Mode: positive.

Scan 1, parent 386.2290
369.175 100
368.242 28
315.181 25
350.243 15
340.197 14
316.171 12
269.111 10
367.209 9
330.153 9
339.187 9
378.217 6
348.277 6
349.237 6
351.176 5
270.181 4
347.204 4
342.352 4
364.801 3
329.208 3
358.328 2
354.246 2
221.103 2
Ion formula probably C23H32NO4+. This scan alone may not settle the call. Some main peaks are unassigned, so the spectrum may be mixed. It comes off at 14.2 min.

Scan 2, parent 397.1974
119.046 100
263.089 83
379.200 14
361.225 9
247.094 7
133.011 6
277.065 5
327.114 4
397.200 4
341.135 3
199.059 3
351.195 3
Composition C24H29O5+; not identified further. This scan alone may not settle the call. Some main peaks are unassigned, so the spectrum may be mixed. It comes off at 13.8 min.

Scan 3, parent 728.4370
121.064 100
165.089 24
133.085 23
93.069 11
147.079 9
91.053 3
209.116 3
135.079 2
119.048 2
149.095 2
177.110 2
Tentatively OCCOCCOCCOCCOCCOCCOCCOCCOCCOCCOCCOCCOCCOCCOc1ccccc1 (C34H62O15, [M+NH4]+). It comes off at 14.0 min.
Possible structures for C34H62O15 [M+NH4]+ (probability): OCCOCCOCCOCCOCCOCCOCCOCCOCCOCCOCCOCCOCCOCCOc1ccccc1 (0.53) | something else (0.47)
Annotated peaks: 165.089: C10H13O2+ | 147.079: C10H11O+ | 133.085: C6H13O3+ | 121.064: C8H9O+ | 93.069: C7H9+

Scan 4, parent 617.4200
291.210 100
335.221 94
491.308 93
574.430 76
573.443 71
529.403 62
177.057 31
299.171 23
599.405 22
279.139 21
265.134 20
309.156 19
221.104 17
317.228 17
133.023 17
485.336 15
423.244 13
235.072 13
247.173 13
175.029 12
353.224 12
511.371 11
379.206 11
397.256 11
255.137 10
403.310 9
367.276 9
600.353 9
Composition C33H61O10+; not identified further. This scan alone may not settle the call. Some main peaks are unassigned, so the spectrum may be mixed. It comes off at 14.6 min.

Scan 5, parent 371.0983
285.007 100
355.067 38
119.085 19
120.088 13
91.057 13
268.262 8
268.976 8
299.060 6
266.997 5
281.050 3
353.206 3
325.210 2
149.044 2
Likely siloxane background ion. This scan alone may not settle the call. It comes off at 14.1 min.

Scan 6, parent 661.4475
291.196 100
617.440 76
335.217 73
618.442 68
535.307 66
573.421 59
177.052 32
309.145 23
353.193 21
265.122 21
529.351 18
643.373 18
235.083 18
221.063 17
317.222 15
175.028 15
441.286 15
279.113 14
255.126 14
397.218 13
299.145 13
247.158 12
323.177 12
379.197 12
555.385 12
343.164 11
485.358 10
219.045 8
Ion formula probably C35H65O11+. This scan alone may not settle the call. It comes off at 14.4 min.

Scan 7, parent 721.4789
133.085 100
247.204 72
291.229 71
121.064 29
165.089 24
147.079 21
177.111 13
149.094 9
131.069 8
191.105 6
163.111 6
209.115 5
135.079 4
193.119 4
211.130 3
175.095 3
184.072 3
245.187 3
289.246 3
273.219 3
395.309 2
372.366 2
Likely formula C36H65NO12 ([M+NH4]+, ion C36H69N2O12+). It comes off at 14.1 min.
Annotated peaks: 291.229: C19H31O2+ | 247.204: C17H27O+ | 209.115: C12H17O3+ | 191.105: C12H15O2+ | 177.111: C8H17O4+ | 165.089: C10H13O2+ | 163.111: C11H15O+ | 149.094: C10H13O+ | 147.079: C10H11O+ | 135.079: C9H11O+ | 133.085: C6H13O3+ | 131.069: C6H11O3+ | 121.064: C8H9O+

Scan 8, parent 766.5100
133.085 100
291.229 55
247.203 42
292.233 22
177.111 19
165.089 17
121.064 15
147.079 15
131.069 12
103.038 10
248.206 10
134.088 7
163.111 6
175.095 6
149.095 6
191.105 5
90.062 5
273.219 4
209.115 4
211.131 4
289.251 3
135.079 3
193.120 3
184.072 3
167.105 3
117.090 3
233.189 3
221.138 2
Small ions: 163.111 C11H15O+, 149.095 C10H13O+, 133.085 C6H13O3+, 121.064 C8H9O+, 103.038 C4H7O3+. It comes off at 14.0 min.

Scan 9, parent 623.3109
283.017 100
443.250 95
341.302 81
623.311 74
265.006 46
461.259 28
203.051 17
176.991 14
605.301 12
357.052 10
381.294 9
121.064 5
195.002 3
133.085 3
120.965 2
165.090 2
Likely the lipid LPI 18:0 (C27H53O12P, [M+Na]+). It comes off at 14.5 min.
Annotated peaks: 623.311: precursor | 605.301: C27H51NaO11P+ loss of H2O | 461.259: C21H43NaO7P+ | 443.250: C21H41NaO6P+ | 381.294: C21H42NaO4+ | 357.052: C9H19NaO11P+ | 341.302: C21H41O3+ | 283.017: C6H13NaO9P+ | 265.006: C6H11NaO8P+ | 203.051: C6H12NaO6+ | 176.991: C3H7NaO5P+ | 121.064: C8H9O+

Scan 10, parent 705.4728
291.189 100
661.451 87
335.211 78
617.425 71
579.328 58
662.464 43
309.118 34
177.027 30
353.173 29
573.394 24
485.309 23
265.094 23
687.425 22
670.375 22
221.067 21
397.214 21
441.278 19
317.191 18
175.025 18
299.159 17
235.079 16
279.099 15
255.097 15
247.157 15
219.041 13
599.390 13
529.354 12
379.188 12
Ion formula probably C37H69O12+. This scan alone may not settle the call. It comes off at 14.4 min.

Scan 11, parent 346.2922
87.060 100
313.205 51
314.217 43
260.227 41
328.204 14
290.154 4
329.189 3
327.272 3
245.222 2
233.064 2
Ion formula probably C19H40NO4+. This scan alone may not settle the call. Some main peaks are unassigned, so the spectrum may be mixed. It comes off at 14.5 min.

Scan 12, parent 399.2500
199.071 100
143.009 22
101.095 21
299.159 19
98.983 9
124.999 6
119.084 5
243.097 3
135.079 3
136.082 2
[M+H]+ of C18H39O7P, probably Tri(butoxyethyl)phosphate, CCCCOCCOP(=O)(OCCOCCCC)OCCOCCCC. It comes off at 14.1 min.
Possible structures for C18H39O7P [M+H]+ (probability): Tri(butoxyethyl)phosphate, CCCCOCCOP(=O)(OCCOCCCC)OCCOCCCC (0.77) | something else (0.23)
Annotated peaks: 299.159: C12H28O6P+ | 199.071: C6H16O5P+ | 143.009: C2H8O5P+ | 124.999: C2H6O4P+ | 119.084: C9H11+ | 101.095: C6H13O+ | 98.983: H4O4P+

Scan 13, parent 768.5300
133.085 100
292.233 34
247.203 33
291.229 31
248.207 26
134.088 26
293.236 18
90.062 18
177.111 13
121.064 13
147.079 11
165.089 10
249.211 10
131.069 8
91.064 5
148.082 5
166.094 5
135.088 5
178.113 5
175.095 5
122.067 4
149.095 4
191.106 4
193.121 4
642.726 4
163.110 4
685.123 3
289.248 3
Small ions: 133.085 C6H13O3+, 131.069 C6H11O3+, 121.064 C8H9O+. It comes off at 14.5 min.

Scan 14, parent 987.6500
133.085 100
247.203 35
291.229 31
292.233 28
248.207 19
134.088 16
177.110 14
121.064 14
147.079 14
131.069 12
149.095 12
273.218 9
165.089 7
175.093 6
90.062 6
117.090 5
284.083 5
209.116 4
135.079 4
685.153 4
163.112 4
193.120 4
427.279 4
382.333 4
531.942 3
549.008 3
Small ions: 149.095 C10H13O+, 133.085 C6H13O3+. It comes off at 13.8 min.

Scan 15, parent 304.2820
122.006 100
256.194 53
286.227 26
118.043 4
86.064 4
Composition C17H38NO3+; not identified further. This scan alone may not settle the call. Some main peaks are unassigned, so the spectrum may be mixed. It comes off at 13.9 min.

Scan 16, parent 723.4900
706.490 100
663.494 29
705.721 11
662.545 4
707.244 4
Tentative formulas, best first: C41H72O8P+ (65% of fragment height). If right, neutral C41H71O8P, [M+H]+. It comes off at 14.3 min.

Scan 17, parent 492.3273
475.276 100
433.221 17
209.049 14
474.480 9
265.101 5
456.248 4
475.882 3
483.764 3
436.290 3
Composition C28H46NO6+; not identified further. This scan alone may not settle the call. Some main peaks are unassigned, so the spectrum may be mixed. It comes off at 14.3 min.

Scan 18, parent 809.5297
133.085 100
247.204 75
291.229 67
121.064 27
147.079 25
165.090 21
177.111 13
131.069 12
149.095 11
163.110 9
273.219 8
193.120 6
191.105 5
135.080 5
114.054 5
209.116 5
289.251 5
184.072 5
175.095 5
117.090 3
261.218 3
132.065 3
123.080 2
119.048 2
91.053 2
Small ions: 163.110 C11H15O+, 135.080 C9H11O+, 133.085 C6H13O3+, 131.069 C6H11O3+, 121.064 C8H9O+, 114.054 C5H8NO2+. It comes off at 13.8 min.

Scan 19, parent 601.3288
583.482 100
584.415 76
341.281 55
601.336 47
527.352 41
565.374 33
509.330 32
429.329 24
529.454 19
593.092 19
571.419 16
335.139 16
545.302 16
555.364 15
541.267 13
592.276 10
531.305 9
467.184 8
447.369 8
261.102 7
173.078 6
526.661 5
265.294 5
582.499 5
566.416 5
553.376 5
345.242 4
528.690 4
Ion formula probably C27H54O12P+. This scan alone may not settle the call. Some main peaks are unassigned, so the spectrum may be mixed. It comes off at 14.5 min.

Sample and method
Organism: Homo sapiens
Mass spectrometer: LTQ Orbitrap Velos
Preparation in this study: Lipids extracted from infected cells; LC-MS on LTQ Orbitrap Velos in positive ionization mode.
Treatment: mock infection
Dose: MOI 5
Strain: 2B4
Method: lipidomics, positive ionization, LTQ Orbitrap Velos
Time: 24 h post-infection
Material: cells
Study: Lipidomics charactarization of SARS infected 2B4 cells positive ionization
